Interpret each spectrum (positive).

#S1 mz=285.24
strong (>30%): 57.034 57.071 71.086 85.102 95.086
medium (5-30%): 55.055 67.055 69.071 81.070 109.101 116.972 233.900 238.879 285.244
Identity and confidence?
Fragments with one fitting formula: 85.102 C6H13+, 81.070 C6H9+, 71.086 C5H11+, 69.071 C5H9+, 67.055 C5H7+, 57.071 C4H9+, 57.034 C3H5O+, 55.055 C4H7+. Eluted at 6.6 min.

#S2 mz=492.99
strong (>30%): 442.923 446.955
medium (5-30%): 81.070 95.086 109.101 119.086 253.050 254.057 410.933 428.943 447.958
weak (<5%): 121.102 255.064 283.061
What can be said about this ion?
Likely inorganic or metal-containing ion. Eluted at 6.9 min.

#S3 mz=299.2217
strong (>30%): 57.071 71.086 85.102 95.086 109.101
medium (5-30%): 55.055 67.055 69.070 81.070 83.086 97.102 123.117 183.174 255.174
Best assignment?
Fragments with one fitting formula: 123.117 C9H15+, 109.101 C8H13+, 97.102 C7H13+, 95.086 C7H11+, 85.102 C6H13+, 83.086 C6H11+, 81.070 C6H9+, 71.086 C5H11+, 69.070 C5H9+, 67.055 C5H7+, 57.071 C4H9+, 55.055 C4H7+. Eluted at 6.5 min.

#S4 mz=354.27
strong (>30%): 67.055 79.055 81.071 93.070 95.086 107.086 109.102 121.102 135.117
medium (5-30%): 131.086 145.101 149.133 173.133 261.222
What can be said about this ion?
Fragments with one fitting formula: 149.133 C11H17+, 145.101 C11H13+, 135.117 C10H15+, 131.086 C10H11+, 109.102 C8H13+, 107.086 C8H11+, 95.086 C7H11+, 93.070 C7H9+, 81.071 C6H9+, 79.055 C6H7+, 67.055 C5H7+. Eluted at 6.8 min.

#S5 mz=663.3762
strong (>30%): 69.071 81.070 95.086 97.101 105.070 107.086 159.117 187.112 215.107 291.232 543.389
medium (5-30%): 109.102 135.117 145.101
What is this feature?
Fragments with one fitting formula: 159.117 C12H15+, 145.101 C11H13+, 135.117 C10H15+, 109.102 C8H13+, 107.086 C8H11+, 105.070 C8H9+, 97.101 C7H13+, 95.086 C7H11+, 81.070 C6H9+, 69.071 C5H9+. Eluted at 7.0 min.

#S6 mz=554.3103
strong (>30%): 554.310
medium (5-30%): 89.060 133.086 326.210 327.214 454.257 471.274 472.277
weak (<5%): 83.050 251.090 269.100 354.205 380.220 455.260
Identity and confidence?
Fragments with one fitting formula: 133.086 C6H13O3+, 89.060 C4H9O2+, 83.050 C5H7O+. Eluted at 6.6 min.

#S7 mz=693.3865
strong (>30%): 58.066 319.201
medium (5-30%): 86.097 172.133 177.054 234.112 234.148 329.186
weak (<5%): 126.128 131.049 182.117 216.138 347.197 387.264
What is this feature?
Fragments with one fitting formula: 86.097 C5H12N+, 58.066 C3H8N+. Eluted at 6.4 min.

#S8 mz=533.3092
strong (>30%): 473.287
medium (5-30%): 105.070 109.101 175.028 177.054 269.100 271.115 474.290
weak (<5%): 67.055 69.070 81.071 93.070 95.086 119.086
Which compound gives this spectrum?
Fragments with one fitting formula: 109.101 C8H13+, 105.070 C8H9+. Eluted at 6.7 min.

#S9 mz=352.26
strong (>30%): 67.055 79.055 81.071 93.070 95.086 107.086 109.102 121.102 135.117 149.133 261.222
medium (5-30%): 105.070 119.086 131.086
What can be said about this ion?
Fragments with one fitting formula: 149.133 C11H17+, 135.117 C10H15+, 131.086 C10H11+, 119.086 C9H11+, 109.102 C8H13+, 107.086 C8H11+, 105.070 C8H9+, 95.086 C7H11+, 93.070 C7H9+, 81.071 C6H9+, 79.055 C6H7+, 67.055 C5H7+. Eluted at 6.8 min.

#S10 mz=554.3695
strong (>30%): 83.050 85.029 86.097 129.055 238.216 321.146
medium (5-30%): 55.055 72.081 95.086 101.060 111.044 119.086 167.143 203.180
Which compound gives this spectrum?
Fragments with one fitting formula: 129.055 C6H9O3+, 119.086 C9H11+, 111.044 C6H7O2+, 101.060 C5H9O2+, 95.086 C7H11+, 86.097 C5H12N+, 85.029 C4H5O2+, 83.050 C5H7O+, 72.081 C4H10N+, 55.055 C4H7+. Eluted at 6.4 min.

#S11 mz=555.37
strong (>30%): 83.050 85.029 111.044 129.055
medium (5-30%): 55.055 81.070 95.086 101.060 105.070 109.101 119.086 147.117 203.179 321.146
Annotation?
Fragments with one fitting formula: 147.117 C11H15+, 129.055 C6H9O3+, 119.086 C9H11+, 111.044 C6H7O2+, 109.101 C8H13+, 105.070 C8H9+, 101.060 C5H9O2+, 95.086 C7H11+, 85.029 C4H5O2+, 83.050 C5H7O+, 81.070 C6H9+, 55.055 C4H7+. Eluted at 6.4 min.

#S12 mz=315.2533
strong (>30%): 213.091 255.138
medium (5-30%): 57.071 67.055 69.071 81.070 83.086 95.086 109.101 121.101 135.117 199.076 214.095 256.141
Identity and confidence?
Fragments with one fitting formula: 109.101 C8H13+, 95.086 C7H11+, 83.086 C6H11+, 81.070 C6H9+, 69.071 C5H9+, 67.055 C5H7+, 57.071 C4H9+. Eluted at 6.6 min.

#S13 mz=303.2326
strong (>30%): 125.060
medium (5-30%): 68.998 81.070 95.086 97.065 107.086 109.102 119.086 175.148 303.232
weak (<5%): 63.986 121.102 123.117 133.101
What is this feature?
Fragments with one fitting formula: 125.060 C7H9O2+, 119.086 C9H11+, 109.102 C8H13+, 107.086 C8H11+, 97.065 C6H9O+, 95.086 C7H11+, 81.070 C6H9+. Eluted at 6.8 min.

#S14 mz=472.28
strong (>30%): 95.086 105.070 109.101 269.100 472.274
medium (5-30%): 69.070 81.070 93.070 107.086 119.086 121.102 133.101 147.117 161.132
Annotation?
Fragments with one fitting formula: 161.132 C12H17+, 147.117 C11H15+, 133.101 C10H13+, 119.086 C9H11+, 109.101 C8H13+, 107.086 C8H11+, 105.070 C8H9+, 95.086 C7H11+, 93.070 C7H9+, 81.070 C6H9+, 69.070 C5H9+. Eluted at 6.7 min.

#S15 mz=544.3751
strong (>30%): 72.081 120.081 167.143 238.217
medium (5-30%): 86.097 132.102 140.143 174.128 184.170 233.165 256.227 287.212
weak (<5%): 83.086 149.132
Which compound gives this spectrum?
Fragments with one fitting formula: 174.128 C12H16N+, 140.143 C9H18N+, 132.102 C6H14NO2+, 120.081 C8H10N+, 86.097 C5H12N+, 72.081 C4H10N+. Eluted at 6.5 min.

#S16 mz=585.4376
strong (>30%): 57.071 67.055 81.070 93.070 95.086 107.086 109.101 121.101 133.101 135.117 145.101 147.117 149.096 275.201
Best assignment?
Fragments with one fitting formula: 149.096 C10H13O+, 147.117 C11H15+, 145.101 C11H13+, 135.117 C10H15+, 133.101 C10H13+, 109.101 C8H13+, 107.086 C8H11+, 95.086 C7H11+, 93.070 C7H9+, 81.070 C6H9+, 67.055 C5H7+, 57.071 C4H9+. Eluted at 6.8 min.

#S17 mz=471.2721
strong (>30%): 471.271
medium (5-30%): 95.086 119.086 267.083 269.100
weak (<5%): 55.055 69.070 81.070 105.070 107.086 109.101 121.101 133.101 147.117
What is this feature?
Fragments with one fitting formula: 147.117 C11H15+, 133.101 C10H13+, 119.086 C9H11+, 109.101 C8H13+, 107.086 C8H11+, 105.070 C8H9+, 95.086 C7H11+, 81.070 C6H9+, 69.070 C5H9+, 55.055 C4H7+. Eluted at 6.5 min.

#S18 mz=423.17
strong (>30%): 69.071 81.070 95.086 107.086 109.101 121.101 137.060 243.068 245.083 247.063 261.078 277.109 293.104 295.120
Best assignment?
Fragments with one fitting formula: 109.101 C8H13+, 107.086 C8H11+, 95.086 C7H11+, 81.070 C6H9+, 69.071 C5H9+. Eluted at 6.7 min.

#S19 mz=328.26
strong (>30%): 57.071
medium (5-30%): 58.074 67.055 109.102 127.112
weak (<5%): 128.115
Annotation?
Fragments with one fitting formula: 127.112 C8H15O+, 109.102 C8H13+, 67.055 C5H7+. Eluted at 6.9 min.

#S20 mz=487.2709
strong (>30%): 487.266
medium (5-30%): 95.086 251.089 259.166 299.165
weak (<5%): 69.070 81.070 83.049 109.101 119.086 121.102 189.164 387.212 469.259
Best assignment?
Fragments with one fitting formula: 119.086 C9H11+, 109.101 C8H13+, 95.086 C7H11+, 83.049 C5H7O+, 81.070 C6H9+, 69.070 C5H9+. Eluted at 6.5 min.

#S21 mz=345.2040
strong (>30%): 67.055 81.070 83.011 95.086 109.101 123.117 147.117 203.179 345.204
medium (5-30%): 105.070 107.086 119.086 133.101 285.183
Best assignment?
Fragments with one fitting formula: 147.117 C11H15+, 133.101 C10H13+, 123.117 C9H15+, 119.086 C9H11+, 109.101 C8H13+, 107.086 C8H11+, 105.070 C8H9+, 95.086 C7H11+, 81.070 C6H9+, 67.055 C5H7+. Eluted at 6.6 min.

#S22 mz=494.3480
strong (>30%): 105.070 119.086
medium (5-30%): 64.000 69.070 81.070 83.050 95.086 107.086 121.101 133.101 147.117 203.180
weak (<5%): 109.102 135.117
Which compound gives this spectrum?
Fragments with one fitting formula: 147.117 C11H15+, 133.101 C10H13+, 119.086 C9H11+, 107.086 C8H11+, 105.070 C8H9+, 95.086 C7H11+, 83.050 C5H7O+, 81.070 C6H9+, 69.070 C5H9+. Eluted at 6.5 min.

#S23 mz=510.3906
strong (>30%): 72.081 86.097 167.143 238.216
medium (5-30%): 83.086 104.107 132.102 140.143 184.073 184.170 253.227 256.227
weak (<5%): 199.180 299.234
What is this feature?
Fragments with one fitting formula: 140.143 C9H18N+, 132.102 C6H14NO2+, 104.107 C5H14NO+, 86.097 C5H12N+, 83.086 C6H11+, 72.081 C4H10N+. Eluted at 6.4 min.

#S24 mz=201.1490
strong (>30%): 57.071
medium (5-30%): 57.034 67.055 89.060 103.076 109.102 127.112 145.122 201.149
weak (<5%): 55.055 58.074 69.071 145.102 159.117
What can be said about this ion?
Fragments with one fitting formula: 145.122 C8H17O2+, 127.112 C8H15O+, 109.102 C8H13+, 103.076 C5H11O2+, 89.060 C4H9O2+, 67.055 C5H7+, 57.071 C4H9+. Eluted at 7.0 min.

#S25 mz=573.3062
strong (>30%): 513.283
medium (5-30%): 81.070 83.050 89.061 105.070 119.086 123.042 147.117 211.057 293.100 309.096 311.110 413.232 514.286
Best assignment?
Fragments with one fitting formula: 147.117 C11H15+, 119.086 C9H11+, 105.070 C8H9+, 89.061 C4H9O2+, 83.050 C5H7O+, 81.070 C6H9+. Eluted at 7.0 min.

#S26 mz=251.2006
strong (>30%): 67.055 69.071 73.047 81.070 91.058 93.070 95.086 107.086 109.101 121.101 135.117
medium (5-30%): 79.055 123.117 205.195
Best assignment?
Fragments with one fitting formula: 135.117 C10H15+, 123.117 C9H15+, 109.101 C8H13+, 107.086 C8H11+, 95.086 C7H11+, 93.070 C7H9+, 81.070 C6H9+, 79.055 C6H7+, 69.071 C5H9+, 67.055 C5H7+. Eluted at 6.7 min.

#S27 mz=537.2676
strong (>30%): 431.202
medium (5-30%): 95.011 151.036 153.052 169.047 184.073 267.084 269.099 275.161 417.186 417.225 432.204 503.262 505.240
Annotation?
No confident match or formula. Eluted at 6.5 min.

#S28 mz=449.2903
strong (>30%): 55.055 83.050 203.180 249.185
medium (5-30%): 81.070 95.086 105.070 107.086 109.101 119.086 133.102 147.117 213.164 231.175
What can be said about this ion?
Fragments with one fitting formula: 147.117 C11H15+, 133.102 C10H13+, 119.086 C9H11+, 109.101 C8H13+, 107.086 C8H11+, 105.070 C8H9+, 95.086 C7H11+, 83.050 C5H7O+, 81.070 C6H9+, 55.055 C4H7+. Eluted at 6.6 min.

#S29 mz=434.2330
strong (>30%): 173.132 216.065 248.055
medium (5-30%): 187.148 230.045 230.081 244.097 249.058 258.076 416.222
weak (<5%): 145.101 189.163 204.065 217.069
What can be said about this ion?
Fragments with one fitting formula: 173.132 C13H17+. Eluted at 6.5 min.

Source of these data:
Organism: Euphorbiaceae
Instrument: Q-Exactive Plus
Preparation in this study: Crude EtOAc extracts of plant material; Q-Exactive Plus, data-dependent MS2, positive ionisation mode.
Setting: New Caledonia
Extract: ethyl acetate
Method: Q-Exactive Plus, ddMS2, positive mode
Material: plant crude extract
Data set: New Caledonian Euphorbiaceae part1
MassIVE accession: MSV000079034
